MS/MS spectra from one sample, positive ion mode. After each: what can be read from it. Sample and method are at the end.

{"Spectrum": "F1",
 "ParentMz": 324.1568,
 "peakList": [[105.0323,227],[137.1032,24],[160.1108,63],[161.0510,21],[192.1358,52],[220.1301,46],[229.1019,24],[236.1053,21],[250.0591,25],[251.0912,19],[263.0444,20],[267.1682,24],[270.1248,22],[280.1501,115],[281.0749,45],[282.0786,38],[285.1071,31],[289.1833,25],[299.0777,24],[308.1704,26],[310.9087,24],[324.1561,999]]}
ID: Best ion formula, uncertain: C20H22NO3+. A better scan would help confirm this. Eluted at 4.5 min.

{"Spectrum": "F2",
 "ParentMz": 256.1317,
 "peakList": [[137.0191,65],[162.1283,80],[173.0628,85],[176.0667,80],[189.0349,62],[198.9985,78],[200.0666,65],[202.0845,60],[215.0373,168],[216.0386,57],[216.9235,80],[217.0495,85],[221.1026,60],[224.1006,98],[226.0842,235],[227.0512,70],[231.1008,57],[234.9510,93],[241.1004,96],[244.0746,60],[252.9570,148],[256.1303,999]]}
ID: Best ion formula, uncertain: C16H18NO2+. Eluted at 4.1 min.

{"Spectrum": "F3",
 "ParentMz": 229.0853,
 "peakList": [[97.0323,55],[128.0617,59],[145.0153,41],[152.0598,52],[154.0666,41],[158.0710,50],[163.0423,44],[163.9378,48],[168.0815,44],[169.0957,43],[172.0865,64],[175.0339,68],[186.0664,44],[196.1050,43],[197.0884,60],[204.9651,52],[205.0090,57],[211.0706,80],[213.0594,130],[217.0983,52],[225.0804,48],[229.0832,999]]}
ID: Best ion formula, uncertain: C14H13O3+. Eluted at 4.4 min.

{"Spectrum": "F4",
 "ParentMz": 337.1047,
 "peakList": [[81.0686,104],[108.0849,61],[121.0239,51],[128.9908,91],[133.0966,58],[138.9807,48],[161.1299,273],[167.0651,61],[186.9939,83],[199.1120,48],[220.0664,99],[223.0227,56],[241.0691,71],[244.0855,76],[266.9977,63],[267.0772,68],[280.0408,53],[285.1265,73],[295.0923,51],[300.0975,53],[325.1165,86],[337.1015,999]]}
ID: Best ion formula, uncertain: C18H18NaO5+. A better scan would help confirm this. Eluted at 4.1 min.

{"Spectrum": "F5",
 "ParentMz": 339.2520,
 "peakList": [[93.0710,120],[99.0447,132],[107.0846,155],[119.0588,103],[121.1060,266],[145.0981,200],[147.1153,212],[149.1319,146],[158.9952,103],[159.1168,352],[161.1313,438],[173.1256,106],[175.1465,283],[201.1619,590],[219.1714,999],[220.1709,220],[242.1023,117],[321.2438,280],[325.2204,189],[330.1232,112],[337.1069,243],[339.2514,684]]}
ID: Best ion formula, uncertain: C20H35O4+. Eluted at 4.3 min.

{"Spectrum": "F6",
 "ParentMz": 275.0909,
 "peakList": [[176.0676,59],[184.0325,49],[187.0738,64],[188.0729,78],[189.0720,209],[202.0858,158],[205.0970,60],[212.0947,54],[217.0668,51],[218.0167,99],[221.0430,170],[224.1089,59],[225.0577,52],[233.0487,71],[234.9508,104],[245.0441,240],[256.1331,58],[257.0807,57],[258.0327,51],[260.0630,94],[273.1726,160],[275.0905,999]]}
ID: The ion is C15H15O5+. A better scan would help confirm this. Eluted at 4.3 min.

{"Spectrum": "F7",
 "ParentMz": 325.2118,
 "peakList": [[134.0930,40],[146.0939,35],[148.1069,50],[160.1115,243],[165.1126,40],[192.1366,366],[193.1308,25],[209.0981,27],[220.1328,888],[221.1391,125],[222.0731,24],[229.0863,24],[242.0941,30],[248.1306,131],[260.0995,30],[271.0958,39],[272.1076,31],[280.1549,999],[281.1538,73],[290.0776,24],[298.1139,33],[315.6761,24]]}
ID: Precursor loses C2H7N to 280.1549. Fragments with one fitting formula: 160.1115 C11H14N+. Eluted at 4.4 min.

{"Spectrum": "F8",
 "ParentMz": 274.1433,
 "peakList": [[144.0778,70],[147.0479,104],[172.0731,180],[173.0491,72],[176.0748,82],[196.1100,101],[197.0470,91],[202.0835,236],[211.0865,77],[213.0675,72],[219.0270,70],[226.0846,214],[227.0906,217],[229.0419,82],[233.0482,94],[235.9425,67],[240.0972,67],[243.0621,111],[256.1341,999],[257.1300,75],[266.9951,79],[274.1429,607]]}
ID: Best ion formula, uncertain: C16H20NO3+. A better scan would help confirm this. Eluted at 4.1 min.

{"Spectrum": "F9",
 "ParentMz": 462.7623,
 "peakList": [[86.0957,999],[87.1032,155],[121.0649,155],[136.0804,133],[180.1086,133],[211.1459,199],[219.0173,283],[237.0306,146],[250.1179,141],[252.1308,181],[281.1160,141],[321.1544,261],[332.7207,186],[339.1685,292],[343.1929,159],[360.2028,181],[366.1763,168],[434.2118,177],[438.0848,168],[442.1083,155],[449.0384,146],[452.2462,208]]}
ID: Fragments with one fitting formula: 86.0957 C5H12N+. Eluted at 4.4 min.

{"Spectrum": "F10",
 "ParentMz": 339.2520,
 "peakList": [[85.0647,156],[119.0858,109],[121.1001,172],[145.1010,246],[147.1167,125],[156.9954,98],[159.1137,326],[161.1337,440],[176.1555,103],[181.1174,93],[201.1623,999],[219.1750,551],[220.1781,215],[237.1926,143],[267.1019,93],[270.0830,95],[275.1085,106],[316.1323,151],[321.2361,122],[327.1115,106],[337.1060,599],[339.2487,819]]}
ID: Best ion formula, uncertain: C20H35O4+. Eluted at 4.3 min.

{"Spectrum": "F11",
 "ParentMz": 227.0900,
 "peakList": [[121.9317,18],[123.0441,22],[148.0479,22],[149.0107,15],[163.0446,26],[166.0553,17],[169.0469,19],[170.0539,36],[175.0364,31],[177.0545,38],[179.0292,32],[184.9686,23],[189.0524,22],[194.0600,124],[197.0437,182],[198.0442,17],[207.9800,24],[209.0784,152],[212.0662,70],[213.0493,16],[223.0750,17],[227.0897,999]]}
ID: Ion C11H15O5+, likely [M+H]+ of C11H14O5; structure open. Estimated probability 0.80. Eluted at 4.1 min.
Chance of each structure for C11H14O5 [M+H]+: 1-(2-hydroxy-3,4,6-trimethoxyphenyl)ethanone, COc1cc(OC)c(C(C)=O)c(O)c1OC (0.06); 1-(2-hydroxy-3,5,6-trimethoxyphenyl)ethanone, COc1cc(OC)c(OC)c(C(C)=O)c1O (0.05); 2,3,4-trimethoxy-6-methylbenzoic acid, COc1cc(C)c(C(=O)O)c(OC)c1OC (0.05); COc1cc(O)c(C(C)=O)c(OC)c1OC (0.04); something else (0.80)
Peaks: 227.0897: C11H15O5+ (precursor); 212.0662: C10H12O5+•; 209.0784: C11H13O4+ (loss of H2O); 197.0437: C9H9O5+ (loss of C2H6); 123.0441: C7H7O2+

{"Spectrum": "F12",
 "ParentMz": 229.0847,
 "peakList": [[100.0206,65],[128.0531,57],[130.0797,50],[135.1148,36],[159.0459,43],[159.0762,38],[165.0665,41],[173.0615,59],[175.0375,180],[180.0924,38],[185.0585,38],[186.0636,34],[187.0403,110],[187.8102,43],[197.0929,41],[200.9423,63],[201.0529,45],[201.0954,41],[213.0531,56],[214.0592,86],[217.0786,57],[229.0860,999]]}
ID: Precursor loses C2H4 to 201.0529. Eluted at 4.4 min.

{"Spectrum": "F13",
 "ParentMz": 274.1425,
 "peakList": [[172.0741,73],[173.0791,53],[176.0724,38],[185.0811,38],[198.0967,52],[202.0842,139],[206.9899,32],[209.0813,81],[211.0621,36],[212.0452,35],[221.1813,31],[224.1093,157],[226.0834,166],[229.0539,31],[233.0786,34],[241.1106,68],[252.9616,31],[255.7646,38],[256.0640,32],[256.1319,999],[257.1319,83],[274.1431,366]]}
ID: The ion is C16H20NO3+. A better scan would help confirm this. Estimated probability 0.98. Eluted at 4.1 min.
Peaks: 274.1431: C16H20NO3+ (precursor); 256.1319: C16H18NO2+ (loss of H2O); 226.0834: C14H12NO2+ (loss of C2H8O); 202.0842: C12H12NO2+ (loss of C4H8O); 172.0741: C11H10NO+

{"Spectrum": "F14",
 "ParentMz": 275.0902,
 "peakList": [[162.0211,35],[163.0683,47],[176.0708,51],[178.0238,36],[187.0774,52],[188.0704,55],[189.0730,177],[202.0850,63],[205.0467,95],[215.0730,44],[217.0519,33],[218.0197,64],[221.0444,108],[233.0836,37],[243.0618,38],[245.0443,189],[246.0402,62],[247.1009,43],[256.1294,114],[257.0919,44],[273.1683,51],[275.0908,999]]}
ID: The ion is C15H15O5+. A better scan would help confirm this. Eluted at 4.3 min.

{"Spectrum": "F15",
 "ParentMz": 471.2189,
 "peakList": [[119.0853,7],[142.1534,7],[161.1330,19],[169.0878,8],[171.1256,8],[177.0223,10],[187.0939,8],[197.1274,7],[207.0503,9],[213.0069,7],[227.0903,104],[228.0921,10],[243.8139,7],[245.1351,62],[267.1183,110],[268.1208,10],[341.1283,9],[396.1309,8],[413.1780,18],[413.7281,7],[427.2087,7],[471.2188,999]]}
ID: Best ion formula, uncertain: C21H36NaO10+. A better scan would help confirm this. Estimated probability 0.78. Eluted at 4.2 min.
Peaks: 471.2188: C21H36NaO10+ (precursor); 267.1183: C12H20NaO5+; 245.1351: C10H22NaO5+; 227.0903: C11H15O5+; 119.0853: C9H11+

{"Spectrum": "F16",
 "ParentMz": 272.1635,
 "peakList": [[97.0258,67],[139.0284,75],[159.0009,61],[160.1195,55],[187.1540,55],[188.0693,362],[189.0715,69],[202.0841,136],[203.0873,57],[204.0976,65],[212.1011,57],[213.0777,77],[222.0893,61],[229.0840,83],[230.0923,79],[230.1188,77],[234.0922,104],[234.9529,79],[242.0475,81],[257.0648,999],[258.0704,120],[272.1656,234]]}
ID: Best ion formula, uncertain: C17H22NO2+. Eluted at 4.3 min.

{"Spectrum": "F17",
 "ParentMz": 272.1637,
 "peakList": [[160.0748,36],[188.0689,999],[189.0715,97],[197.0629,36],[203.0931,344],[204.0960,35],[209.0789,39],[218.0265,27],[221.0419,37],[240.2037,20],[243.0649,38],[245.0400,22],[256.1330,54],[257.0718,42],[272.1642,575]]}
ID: Ion C17H22NO2+, likely [M+H]+ of C17H21NO2; structure open. Estimated probability 0.86. Eluted at 4.3 min.
Chance of each structure for C17H21NO2 [M+H]+: COc1cccc2c(=O)cc(CCC=C(C)C)n(C)c12 (in silico) (0.19); something else (0.81)
Peaks: 272.1642: C17H22NO2+ (precursor); 203.0931: C12H13NO2+•; 188.0689: C11H10NO2+ (loss of C6H12)

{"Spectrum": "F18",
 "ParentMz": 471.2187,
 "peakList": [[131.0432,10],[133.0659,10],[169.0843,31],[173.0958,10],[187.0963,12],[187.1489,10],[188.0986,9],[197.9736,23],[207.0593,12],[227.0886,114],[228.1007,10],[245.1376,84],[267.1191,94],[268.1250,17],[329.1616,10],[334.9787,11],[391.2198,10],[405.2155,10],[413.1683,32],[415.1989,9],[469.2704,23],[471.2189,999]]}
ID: Best ion formula, uncertain: C21H36NaO10+. A better scan would help confirm this. Estimated probability 0.78. Eluted at 4.2 min.
Peaks: 471.2189: C21H36NaO10+ (precursor); 267.1191: C12H20NaO5+; 245.1376: C12H21O5+; 173.0958: C12H13O+; 169.0843: C9H13O3+

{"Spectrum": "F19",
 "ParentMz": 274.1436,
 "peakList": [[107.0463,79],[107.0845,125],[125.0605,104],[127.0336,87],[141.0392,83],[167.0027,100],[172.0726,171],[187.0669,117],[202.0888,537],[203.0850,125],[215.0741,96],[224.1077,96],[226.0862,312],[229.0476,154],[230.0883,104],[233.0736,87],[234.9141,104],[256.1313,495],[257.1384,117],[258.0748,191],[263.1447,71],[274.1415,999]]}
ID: The ion is C16H20NO3+. A better scan would help confirm this. Eluted at 4.1 min.

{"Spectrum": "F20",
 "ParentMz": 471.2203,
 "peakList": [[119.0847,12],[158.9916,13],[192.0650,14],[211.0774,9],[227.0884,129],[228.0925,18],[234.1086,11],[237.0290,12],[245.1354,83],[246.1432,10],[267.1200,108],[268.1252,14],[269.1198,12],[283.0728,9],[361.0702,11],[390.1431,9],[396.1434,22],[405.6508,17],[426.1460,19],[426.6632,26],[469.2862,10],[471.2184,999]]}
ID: Fragments with one fitting formula: 119.0847 C9H11+. Eluted at 4.2 min.

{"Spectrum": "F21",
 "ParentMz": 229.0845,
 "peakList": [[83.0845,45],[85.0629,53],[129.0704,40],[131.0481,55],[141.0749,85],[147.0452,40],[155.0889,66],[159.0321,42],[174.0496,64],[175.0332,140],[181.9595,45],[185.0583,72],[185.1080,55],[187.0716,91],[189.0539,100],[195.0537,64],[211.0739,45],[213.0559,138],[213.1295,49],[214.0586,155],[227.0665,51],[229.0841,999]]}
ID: The ion is C14H13O3+. Eluted at 4.1 min.

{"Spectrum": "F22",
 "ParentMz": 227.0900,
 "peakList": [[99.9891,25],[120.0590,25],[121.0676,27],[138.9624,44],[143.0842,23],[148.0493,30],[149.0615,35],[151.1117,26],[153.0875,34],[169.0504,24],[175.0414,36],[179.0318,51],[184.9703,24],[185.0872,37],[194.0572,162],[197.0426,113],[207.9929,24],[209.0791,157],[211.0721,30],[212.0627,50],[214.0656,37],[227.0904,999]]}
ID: Ion C11H15O5+, likely [M+H]+ of C11H14O5; structure open. Eluted at 4.1 min.

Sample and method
Species: Citrus sinensis
Instrument: maXis 4G
Preparation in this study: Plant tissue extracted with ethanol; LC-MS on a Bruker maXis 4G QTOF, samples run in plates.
Sample: genotype: rootstock: Cleopatra Mandarin; strain: Temple; material: Roots; hlb disease rating: 3
Dataset: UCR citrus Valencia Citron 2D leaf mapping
